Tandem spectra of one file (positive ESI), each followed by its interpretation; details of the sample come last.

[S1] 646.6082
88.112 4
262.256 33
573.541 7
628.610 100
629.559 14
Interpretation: Tentative composition C42H80NO3+. This scan alone may not settle the call. RT 8.2 min.

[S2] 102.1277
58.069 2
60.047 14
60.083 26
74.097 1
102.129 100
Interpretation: Tentative composition C6H16N+. RT 8.2 min.

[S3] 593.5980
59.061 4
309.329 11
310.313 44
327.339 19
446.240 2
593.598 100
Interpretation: Tentative composition C38H77N2O2+. This scan alone may not settle the call. RT 8.2 min.

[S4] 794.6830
132.141 1
184.071 1
197.080 1 C10H13O4+
235.099 1
252.267 1 C17H34N+
264.270 11 C18H34N+
282.274 1
368.396 1
614.623 5 C42H80NO+
614.651 1
616.638 1 C42H82NO+
632.612 1 C45H78N+
632.629 2 C46H80+•
651.538 1
653.540 11
734.514 1
759.651 1 C48H87O6+ (loss of H2O + NH3)
785.525 1
794.684 100 C48H92NO7+ (precursor)
Interpretation: Ion C48H92NO7+, likely [M+H-H2O]+ of C48H93NO8; structure open. This scan alone may not settle the call. Estimated probability 0.75. RT 8.3 min.

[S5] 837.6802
184.072 1
614.619 1
652.538 3 C37H76NNaO4P+
654.616 11
778.607 21 C44H86NNaO6P+ (loss of C3H9N)
837.681 100 C47H95N2NaO6P+ (precursor)
Interpretation: Probably SM 42:1;O2, C47H95N2O6P, as [M+Na]+. Estimated probability 0.77. RT 8.4 min.

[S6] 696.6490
100.112 4 C6H14N+
408.258 2
579.534 10 C37H71O4+
580.532 2
581.539 100
661.576 2
679.518 4
696.645 12 C43H86NO5+ (precursor)
Interpretation: Tentative composition C43H86NO5+. Estimated probability 0.77. RT 8.4 min.

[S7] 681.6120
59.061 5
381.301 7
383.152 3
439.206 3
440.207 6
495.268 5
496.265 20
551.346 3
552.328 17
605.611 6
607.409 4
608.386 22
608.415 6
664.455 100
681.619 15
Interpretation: The ion is C41H81N2O5+. Another ion of the same compound would help confirm this. Much of the strong signal is not assigned to this ion. RT 8.4 min.

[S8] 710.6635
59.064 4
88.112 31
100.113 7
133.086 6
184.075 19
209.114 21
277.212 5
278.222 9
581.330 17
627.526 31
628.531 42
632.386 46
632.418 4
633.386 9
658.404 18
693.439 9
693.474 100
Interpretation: By mass alone: 100.113 C6H14N+, 88.112 C5H14N+. RT 8.5 min.

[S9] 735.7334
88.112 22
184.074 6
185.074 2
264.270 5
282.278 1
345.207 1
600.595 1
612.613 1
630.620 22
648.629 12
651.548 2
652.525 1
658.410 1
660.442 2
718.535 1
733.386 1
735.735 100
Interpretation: By mass alone: 88.112 C5H14N+. Candidate ion formulas, none certain: C47H95N2O3+, score 0.28. RT 8.5 min.

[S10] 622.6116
89.061 2
177.111 7
184.071 2
235.129 5
236.239 8 C16H30N+
264.264 24
264.272 17
264.280 9
268.299 9 C18H38N+
279.220 16
282.278 4
322.246 10
337.275 52 C21H37O3+
339.284 11
493.294 12
527.231 7
557.275 8
586.583 5
604.602 100 C40H78NO2+ (loss of H2O)
605.396 6
605.419 40
605.440 9
622.619 40 C40H80NO3+ (precursor)
Interpretation: Probably Cer 40:1;O2, C40H79NO3, as [M+H]+. Estimated probability 0.73. RT 8.5 min.

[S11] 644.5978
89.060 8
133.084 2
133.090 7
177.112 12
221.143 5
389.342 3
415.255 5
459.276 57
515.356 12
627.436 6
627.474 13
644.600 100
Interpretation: Tentative composition C40H79NNaO3+. Another ion of the same compound would help confirm this. RT 8.5 min.

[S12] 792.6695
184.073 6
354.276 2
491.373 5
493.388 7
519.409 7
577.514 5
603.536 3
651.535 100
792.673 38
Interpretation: Tentative composition C48H90NO7+. RT 8.6 min.

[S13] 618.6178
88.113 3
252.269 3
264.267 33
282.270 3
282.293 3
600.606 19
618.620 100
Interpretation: Tentative composition C41H80NO2+. RT 8.7 min.

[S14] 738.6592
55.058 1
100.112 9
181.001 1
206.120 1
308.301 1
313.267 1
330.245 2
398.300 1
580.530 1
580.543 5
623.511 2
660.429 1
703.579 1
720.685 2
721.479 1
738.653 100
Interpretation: By mass alone: 100.112 C6H14N+. Candidate ion formulas, none certain: C45H88NO6+, score 0.41. RT 8.7 min.

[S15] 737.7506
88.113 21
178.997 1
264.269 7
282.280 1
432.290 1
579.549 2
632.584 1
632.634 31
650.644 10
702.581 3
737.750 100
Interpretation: By mass alone: 88.113 C5H14N+. Candidate ion formulas, none certain: C47H97N2O3+, score 0.41. RT 8.9 min.

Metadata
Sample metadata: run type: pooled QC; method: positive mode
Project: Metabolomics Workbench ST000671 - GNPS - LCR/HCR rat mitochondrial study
